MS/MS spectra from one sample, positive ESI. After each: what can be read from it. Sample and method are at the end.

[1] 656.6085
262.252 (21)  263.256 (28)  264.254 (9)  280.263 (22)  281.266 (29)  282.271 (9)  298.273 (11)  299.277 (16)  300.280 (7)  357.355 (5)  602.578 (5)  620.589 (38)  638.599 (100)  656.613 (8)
Tentative composition C40H80NO5+. What was isolated is the M+2 isotope of that ion. It comes off at 23.5 min.

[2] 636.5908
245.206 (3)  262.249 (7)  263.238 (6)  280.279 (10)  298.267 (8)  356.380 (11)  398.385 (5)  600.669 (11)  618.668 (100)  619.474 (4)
Ion formula C40H78NO4+; adduct and structure open. A better scan would help confirm this. Much of the strong signal is not assigned to this ion. It comes off at 23.5 min.

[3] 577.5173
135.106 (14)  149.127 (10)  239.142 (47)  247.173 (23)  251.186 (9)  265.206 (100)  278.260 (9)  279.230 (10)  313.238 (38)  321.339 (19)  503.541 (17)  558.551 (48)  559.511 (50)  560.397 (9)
Tentative composition C37H69O4+. It comes off at 23.6 min.

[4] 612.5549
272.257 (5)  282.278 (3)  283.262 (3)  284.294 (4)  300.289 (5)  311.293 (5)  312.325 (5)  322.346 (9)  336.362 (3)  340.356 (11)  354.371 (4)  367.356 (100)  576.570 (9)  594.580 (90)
Reads as inorganic or metal-containing ion. A better scan would help confirm this. Confidence 0.78. It comes off at 23.6 min.

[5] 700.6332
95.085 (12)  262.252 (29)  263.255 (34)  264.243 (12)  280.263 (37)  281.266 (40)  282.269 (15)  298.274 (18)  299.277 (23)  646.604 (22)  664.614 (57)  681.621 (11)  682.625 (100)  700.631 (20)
Tentative composition C42H84NO6+. What was isolated is the M+2 isotope of that ion. It comes off at 23.6 min.

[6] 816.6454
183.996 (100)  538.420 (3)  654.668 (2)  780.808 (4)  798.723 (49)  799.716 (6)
Tentative composition C46H91NO8P+. A better scan would help confirm this. It comes off at 23.6 min.

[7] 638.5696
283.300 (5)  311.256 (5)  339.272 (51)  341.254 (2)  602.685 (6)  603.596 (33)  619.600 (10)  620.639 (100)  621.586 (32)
Tentative composition C39H76NO5+. A better scan would help confirm this. Much of the strong signal is not assigned to this ion. It comes off at 23.6 min.

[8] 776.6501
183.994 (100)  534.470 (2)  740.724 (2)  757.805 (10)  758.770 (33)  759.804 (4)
Tentative composition C44H91NO7P+. A better scan would help confirm this. It comes off at 23.7 min.

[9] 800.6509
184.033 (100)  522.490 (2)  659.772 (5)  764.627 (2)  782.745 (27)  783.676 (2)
Tentative composition C46H91NO7P+. A better scan would help confirm this. Much of the strong signal is not assigned to this ion. It comes off at 23.7 min.

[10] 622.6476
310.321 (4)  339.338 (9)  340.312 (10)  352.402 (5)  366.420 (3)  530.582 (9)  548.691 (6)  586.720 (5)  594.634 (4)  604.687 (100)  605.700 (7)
Reads as inorganic or metal-containing ion. A better scan would help confirm this. Confidence 0.78. It comes off at 23.7 min.

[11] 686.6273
95.085 (6)[C7H11+]  97.101 (4)[C7H13+]  252.268 (15)[C17H34N+]  264.268 (41)[C18H34N+]  265.252 (21)[C18H33O+]  268.263 (8)[C17H34NO+]  282.278 (100)[C18H36NO+]  300.289 (36)[C18H38NO2+]  318.300 (6)[C18H40NO3+]  340.283 (6)[C20H38NO3+]  350.340 (4)[C23H44NO+]  632.596 (23)[C41H78NO3+ (loss of 3 H2O)]  650.607 (46)[C41H80NO4+ (loss of 2 H2O)]  668.617 (59)[C41H82NO5+ (loss of H2O)]
A weak lead: Cer 41:0;O5, C41H83NO6, [M+H]+. Confidence 0.51. It comes off at 23.7 min.

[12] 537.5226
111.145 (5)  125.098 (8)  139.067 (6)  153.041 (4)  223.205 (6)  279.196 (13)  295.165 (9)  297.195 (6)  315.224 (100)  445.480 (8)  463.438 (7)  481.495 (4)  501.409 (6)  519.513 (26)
Tentative composition C35H69O3+. A better scan would help confirm this. It comes off at 23.7 min.

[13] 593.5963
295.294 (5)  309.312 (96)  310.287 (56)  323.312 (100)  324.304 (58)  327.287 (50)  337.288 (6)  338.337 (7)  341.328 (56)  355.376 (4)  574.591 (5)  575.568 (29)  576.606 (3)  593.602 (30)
Ion formula C38H77N2O2+; adduct and structure open. A better scan would help confirm this. It comes off at 23.7 min.

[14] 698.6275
95.085 (14)[C7H11+]  109.101 (12)[C8H13+]  133.101 (9)[C10H13+]  245.226 (18)[C18H29+]  250.253 (12)[C17H32N+]  262.252 (95)[C18H32N+]  263.236 (24)[C18H31O+]  280.263 (100)[C18H34NO+]  298.274 (48)[C18H36NO2+]  316.284 (10)[C18H38NO3+]  338.268 (12)[C20H36NO3+]  644.596 (36)[C42H78NO3+ (loss of 3 H2O)]  662.607 (68)[C42H80NO4+ (loss of 2 H2O)]  680.617 (97)[C42H82NO5+ (loss of H2O)]
Ion C42H84NO6+, likely [M+H]+ of C42H83NO6; structure open. Class: Sphingolipids. Confidence 0.99. It comes off at 23.7 min.

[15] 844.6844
523.350 (2)  567.282 (7)  682.613 (100)[C45H80NO3+ (loss of C3H14O7)]  683.346 (4)  826.736 (18)  827.646 (10)
Tentative composition C48H94NO10+. A better scan would help confirm this. Confidence 0.70. It comes off at 23.7 min.

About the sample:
Source given for the study: soil microbial community
MS platform: LTQ Orbitrap Velos Pro
Preparation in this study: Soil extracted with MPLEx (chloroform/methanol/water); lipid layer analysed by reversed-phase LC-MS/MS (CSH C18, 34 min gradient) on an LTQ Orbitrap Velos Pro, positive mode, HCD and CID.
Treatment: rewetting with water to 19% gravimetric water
Material: arid grassland soil
Time: 180 min after wet-up
Method: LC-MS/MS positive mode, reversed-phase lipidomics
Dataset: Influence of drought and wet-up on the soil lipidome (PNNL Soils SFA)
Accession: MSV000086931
